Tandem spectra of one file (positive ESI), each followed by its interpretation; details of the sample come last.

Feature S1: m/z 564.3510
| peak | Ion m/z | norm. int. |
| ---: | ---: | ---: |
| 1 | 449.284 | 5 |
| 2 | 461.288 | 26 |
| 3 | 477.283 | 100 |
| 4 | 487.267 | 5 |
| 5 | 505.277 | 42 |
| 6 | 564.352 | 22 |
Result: Precursor loses C3H9N to 505.277. Formula candidates: C35H50NO3S+ 0.11. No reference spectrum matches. Observed at 4.1 min.

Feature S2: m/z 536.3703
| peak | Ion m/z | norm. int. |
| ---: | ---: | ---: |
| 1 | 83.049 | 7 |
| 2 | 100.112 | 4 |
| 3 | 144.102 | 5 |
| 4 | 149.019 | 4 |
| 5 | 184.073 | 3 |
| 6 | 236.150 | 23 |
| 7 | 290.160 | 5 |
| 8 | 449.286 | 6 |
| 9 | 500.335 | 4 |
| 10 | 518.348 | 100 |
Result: Ion formula probably C27H55NO7P+. Much of the strong signal is not assigned to this ion. Observed at 4.1 min.

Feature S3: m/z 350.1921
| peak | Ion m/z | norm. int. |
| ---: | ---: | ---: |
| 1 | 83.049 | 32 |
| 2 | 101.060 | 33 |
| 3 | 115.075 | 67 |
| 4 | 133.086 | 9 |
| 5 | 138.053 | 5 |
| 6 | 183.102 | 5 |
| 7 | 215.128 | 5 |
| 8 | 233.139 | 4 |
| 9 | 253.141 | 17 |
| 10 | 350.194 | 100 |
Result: Formula candidates: C14H28N3O7+ 0.72. Under C14H28N3O7+: assigned ions: 233.139 C11H21O5+, 215.128 C11H19O4+, 183.102 C10H15O3+, 133.086 C6H13O3+, 115.075 C6H11O2+, 101.060 C5H9O2+, 83.049 C5H7O+. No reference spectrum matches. Observed at 4.1 min.

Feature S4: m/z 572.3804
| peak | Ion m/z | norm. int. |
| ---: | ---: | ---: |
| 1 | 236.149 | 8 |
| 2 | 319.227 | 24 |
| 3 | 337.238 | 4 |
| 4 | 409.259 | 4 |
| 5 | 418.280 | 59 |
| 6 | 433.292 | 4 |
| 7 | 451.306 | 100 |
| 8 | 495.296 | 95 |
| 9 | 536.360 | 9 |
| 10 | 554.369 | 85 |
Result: Precursor loses H2O to 554.369. Formula candidates: C30H54NO9+ 0.90. If right, neutral C30H53NO9, [M+H]+. Under C30H54NO9+: peaks explained: 554.369 C30H52NO8+, 536.360 C30H50NO7+, 495.296 C27H43O8+, 451.306 C26H43O6+, 418.280 C21H40NO7+, 337.238 C20H33O4+, 319.227 C20H31O3+, 236.149 C10H22NO5+. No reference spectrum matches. Observed at 4.0 min.

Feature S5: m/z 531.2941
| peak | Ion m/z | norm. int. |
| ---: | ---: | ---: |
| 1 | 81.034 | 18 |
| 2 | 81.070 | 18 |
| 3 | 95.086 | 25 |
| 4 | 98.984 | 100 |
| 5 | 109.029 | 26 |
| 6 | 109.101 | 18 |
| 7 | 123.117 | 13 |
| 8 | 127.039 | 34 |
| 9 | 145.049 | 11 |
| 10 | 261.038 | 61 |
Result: Small ions: 123.117 C9H15+, 109.101 C8H13+, 109.029 C6H5O2+, 95.086 C7H11+, 81.070 C6H9+, 81.034 C5H5O+. Formula candidates: C23H48O11P+ 0.47; C28H44NaO8+ 0.16. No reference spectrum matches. Observed at 4.2 min.

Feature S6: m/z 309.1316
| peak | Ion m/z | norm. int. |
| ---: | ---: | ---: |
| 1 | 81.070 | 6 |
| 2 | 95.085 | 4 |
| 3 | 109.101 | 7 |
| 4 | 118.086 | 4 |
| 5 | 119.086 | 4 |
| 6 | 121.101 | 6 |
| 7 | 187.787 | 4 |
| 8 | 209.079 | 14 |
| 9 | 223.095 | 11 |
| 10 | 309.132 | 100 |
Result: Ion formula probably C14H22NaO6+. Observed at 4.0 min.
Peak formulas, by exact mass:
81.070 C6H9+
95.085 C7H11+
109.101 C8H13+
119.086 C9H11+
121.101 C9H13+
209.079 C9H14NaO4+
223.095 C10H16NaO4+ loss of C4H6O2
309.132 precursor

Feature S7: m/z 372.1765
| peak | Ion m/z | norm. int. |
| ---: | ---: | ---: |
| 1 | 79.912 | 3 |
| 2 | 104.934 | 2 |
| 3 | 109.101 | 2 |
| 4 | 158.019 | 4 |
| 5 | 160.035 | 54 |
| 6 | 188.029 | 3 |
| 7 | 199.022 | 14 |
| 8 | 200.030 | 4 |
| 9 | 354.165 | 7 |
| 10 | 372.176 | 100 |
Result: Precursor loses H2O to 354.165. Formula candidates: C19H31ClNO2S+ 0.23. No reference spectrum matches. Observed at 4.0 min.

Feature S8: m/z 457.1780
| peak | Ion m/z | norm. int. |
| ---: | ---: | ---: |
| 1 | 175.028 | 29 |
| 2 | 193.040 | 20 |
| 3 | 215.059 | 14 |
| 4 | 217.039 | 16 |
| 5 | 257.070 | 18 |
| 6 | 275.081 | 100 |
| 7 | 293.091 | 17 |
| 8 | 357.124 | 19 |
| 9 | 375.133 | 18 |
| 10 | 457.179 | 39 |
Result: Formula candidates: C24H26FN2O6+ 0.09. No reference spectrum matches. Observed at 4.1 min.

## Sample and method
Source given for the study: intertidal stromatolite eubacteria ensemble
Instrument: Q Exactive
Study design: Stromatolite samples from an intertidal pool were profiled by LC-MS/MS for natural products. Four subsamples (flags) were extracted, and one bulk extract was separated into C18 flash chromatography fractions.
Preparation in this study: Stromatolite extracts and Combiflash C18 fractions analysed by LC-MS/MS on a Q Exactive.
Flag: 7
Material: stromatolite
Setting: intertidal pool
Project: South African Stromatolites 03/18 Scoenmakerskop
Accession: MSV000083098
